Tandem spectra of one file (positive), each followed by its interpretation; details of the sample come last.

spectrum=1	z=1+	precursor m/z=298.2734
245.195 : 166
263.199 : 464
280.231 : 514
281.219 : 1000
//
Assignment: Best ion formula, uncertain: C18H36NO2+. This scan alone may not settle the call. Much of the strong signal is not assigned to this ion. Observed at 609 s.

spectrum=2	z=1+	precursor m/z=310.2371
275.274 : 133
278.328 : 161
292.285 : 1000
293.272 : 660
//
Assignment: Composition C18H32NO3+; not identified further. This scan alone may not settle the call. Much of the strong signal is not assigned to this ion. Observed at 610 s.

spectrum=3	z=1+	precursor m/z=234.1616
95.085 : 26 "C7H11+ (loss of C5H14ClNO)"
97.065 : 23 "C6H9O+ (loss of C6H16ClN)"
97.101 : 56 "C7H13+ (loss of C5H12ClNO)"
100.076 : 33 "C5H10NO+ (loss of C7H15Cl)"
107.085 : 29 "C8H11+ (loss of C4H14ClNO)"
111.080 : 29 "C7H11O+ (loss of C5H14ClN)"
114.091 : 51 "C6H12NO+ (loss of C6H13Cl)"
121.101 : 34 "C9H13+ (loss of C3H12ClNO)"
125.096 : 28 "C8H13O+ (loss of C4H12ClN)"
128.107 : 33 "C7H14NO+ (loss of C5H11Cl)"
163.148 : 205
181.159 : 127
198.186 : 187 "C12H24NO+ (loss of HCl)"
234.162 : 1000 "precursor"
//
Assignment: Best ion formula, uncertain: C12H25ClNO+. This scan alone may not settle the call. (p = 0.76). Observed at 614 s.

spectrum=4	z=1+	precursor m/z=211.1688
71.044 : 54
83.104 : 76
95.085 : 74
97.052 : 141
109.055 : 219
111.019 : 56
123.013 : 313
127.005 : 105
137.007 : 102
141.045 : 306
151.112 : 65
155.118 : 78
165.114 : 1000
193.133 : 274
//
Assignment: Composition C13H23O2+; not identified further. This scan alone may not settle the call. Much of the strong signal is not assigned to this ion. Observed at 620 s.

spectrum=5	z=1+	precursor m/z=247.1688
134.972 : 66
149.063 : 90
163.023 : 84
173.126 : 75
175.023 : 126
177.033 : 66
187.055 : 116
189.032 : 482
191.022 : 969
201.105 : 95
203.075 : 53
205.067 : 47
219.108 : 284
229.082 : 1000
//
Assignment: Composition C16H23O2+; not identified further. This scan alone may not settle the call. Much of the strong signal is not assigned to this ion. Observed at 622 s.

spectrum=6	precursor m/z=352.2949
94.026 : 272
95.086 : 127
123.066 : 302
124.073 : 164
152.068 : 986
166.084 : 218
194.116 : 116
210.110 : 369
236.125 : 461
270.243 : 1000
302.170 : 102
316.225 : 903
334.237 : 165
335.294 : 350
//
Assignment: Best ion formula, uncertain: C20H38N3O2+. This scan alone may not settle the call. Observed at 648 s.

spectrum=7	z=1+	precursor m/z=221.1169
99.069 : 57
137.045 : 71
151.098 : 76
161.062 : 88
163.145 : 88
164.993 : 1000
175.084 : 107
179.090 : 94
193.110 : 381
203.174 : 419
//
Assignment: Composition C13H17O3+; not identified further. This scan alone may not settle the call. Much of the strong signal is not assigned to this ion. Observed at 655 s.

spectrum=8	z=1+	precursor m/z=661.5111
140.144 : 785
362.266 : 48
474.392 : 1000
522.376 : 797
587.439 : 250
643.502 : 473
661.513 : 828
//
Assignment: Ranked ion formulas (unconfirmed): C37H70N2NaO6+ 0.10. Precursor loses H2O to 643.502. Low-mass fragments fit 140.144 C9H18N+. Observed at 659 s.

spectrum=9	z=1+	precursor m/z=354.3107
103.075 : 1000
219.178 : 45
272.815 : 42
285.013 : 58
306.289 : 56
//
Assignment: Likely siloxane background ion. This scan alone may not settle the call. (p = 0.93). Observed at 662 s.

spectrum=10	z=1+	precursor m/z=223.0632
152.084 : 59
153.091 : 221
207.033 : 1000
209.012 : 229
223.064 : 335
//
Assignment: Likely siloxane background ion. (p = 0.95). Observed at 676 s.

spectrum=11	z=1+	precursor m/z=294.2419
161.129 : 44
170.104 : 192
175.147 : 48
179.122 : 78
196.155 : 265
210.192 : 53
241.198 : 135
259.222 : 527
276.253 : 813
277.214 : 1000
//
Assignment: Best ion formula, uncertain: C18H32NO2+. Much of the strong signal is not assigned to this ion. Observed at 679 s.

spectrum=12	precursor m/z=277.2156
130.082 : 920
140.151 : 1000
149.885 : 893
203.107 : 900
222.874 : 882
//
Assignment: Best ion formula, uncertain: C18H29O2+. Much of the strong signal is not assigned to this ion. Observed at 679 s.

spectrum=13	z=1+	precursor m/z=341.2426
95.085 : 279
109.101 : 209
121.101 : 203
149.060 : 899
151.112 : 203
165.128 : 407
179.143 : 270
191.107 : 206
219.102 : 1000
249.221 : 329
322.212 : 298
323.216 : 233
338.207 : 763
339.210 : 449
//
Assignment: Low-mass fragments fit 165.128 C11H17O+, 151.112 C10H15O+, 121.101 C9H13+, 109.101 C8H13+, 95.085 C7H11+. Observed at 681 s.

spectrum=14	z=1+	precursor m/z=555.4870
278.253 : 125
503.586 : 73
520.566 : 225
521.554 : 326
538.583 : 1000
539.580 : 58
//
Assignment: Best ion formula, uncertain: C36H63N2O2+. This scan alone may not settle the call. Much of the strong signal is not assigned to this ion. Observed at 687 s.

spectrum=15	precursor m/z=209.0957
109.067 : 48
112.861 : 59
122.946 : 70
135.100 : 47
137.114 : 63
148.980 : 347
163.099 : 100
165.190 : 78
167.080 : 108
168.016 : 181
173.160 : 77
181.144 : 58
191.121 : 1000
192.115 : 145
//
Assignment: Composition C15H13O+; not identified further. This scan alone may not settle the call. Much of the strong signal is not assigned to this ion. Observed at 691 s.

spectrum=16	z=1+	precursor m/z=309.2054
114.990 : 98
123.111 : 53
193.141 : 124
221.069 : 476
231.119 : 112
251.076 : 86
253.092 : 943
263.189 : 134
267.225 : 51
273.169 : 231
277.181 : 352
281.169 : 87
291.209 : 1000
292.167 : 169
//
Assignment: Composition C18H29O4+; not identified further. This scan alone may not settle the call. Much of the strong signal is not assigned to this ion. Observed at 707 s.

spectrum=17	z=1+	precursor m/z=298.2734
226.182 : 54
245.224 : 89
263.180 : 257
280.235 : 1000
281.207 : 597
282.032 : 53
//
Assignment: Composition C18H36NO2+; not identified further. This scan alone may not settle the call. Much of the strong signal is not assigned to this ion. Observed at 708 s.

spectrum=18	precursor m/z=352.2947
95.085 : 125 "C7H11+"
109.101 : 156 "C8H13+"
121.102 : 73 "C9H13+"
130.086 : 270 "C6H12NO2+"
137.176 : 64
140.058 : 64
222.111 : 68
270.243 : 707 "C16H32NO2+ (loss of C4H6N2)"
303.747 : 71
304.262 : 286
317.247 : 63
317.285 : 170
334.240 : 84
335.294 : 1000 "C20H37N3O+•"
//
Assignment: Best ion formula, uncertain: C20H38N3O2+. This scan alone may not settle the call. (p = 0.78). Observed at 712 s.

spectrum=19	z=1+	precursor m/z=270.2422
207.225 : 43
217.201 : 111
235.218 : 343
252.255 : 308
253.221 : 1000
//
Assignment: Best ion formula, uncertain: C16H32NO2+. Much of the strong signal is not assigned to this ion. Observed at 719 s.

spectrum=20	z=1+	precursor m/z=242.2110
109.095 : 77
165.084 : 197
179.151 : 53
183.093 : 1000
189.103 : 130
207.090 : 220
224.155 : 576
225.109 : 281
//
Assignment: Best ion formula, uncertain: C14H28NO2+. This scan alone may not settle the call. Much of the strong signal is not assigned to this ion. Observed at 724 s.

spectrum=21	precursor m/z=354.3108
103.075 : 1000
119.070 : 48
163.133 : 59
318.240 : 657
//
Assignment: Likely siloxane background ion. This scan alone may not settle the call. (p = 0.93). Observed at 728 s.

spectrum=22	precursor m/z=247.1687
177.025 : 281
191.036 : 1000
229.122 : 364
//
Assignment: Composition C16H23O2+; not identified further. This scan alone may not settle the call. Much of the strong signal is not assigned to this ion. Observed at 734 s.

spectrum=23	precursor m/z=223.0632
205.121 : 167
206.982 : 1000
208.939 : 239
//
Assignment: Likely siloxane background ion. This scan alone may not settle the call. (p = 0.93). Observed at 737 s.

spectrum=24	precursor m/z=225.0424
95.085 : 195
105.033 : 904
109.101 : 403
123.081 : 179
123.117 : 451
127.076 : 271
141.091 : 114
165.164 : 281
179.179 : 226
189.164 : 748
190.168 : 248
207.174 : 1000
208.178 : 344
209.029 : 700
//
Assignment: Low-mass fragments fit 127.076 C7H11O2+. Observed at 739 s.

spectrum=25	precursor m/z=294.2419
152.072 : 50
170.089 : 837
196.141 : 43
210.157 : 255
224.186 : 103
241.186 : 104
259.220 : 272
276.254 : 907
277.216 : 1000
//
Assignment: Composition C18H32NO2+; not identified further. Much of the strong signal is not assigned to this ion. Observed at 743 s.

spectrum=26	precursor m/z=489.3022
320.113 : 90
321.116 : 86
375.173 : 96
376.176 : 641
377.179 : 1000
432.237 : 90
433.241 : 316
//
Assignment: Best ion formula, uncertain: C29H44O4P+. What was isolated is the M+2 isotope of that ion. Observed at 763 s.

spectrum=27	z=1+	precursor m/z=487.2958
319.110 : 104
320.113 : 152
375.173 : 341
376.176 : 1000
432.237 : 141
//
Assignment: Best ion formula, uncertain: C29H44O4P+. Much of the strong signal is not assigned to this ion. Observed at 782 s.

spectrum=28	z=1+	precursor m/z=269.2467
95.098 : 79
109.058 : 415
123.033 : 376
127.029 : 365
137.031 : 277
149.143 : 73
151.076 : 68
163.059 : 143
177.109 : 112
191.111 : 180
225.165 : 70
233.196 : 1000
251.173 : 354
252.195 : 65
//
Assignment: Composition C17H33O2+; not identified further. This scan alone may not settle the call. Much of the strong signal is not assigned to this ion. Observed at 786 s.

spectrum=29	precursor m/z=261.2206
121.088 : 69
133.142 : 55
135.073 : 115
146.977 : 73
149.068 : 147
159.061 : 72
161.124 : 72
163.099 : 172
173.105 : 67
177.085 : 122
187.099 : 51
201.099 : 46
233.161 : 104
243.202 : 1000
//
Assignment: Composition C18H29O+; not identified further. This scan alone may not settle the call. Much of the strong signal is not assigned to this ion. Observed at 797 s.

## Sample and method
Organism or sample type: Homo sapiens
Instrument: LTQ Orbitrap Velos
Study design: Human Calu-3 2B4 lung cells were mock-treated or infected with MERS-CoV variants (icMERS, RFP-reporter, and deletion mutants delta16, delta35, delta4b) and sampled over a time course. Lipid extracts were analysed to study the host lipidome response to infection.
Time: 12 hours
Material: Calu-3 2B4 cells
Treatment: MERS-CoV delta4b mutant infection
Method: lipidomics, positive mode
Data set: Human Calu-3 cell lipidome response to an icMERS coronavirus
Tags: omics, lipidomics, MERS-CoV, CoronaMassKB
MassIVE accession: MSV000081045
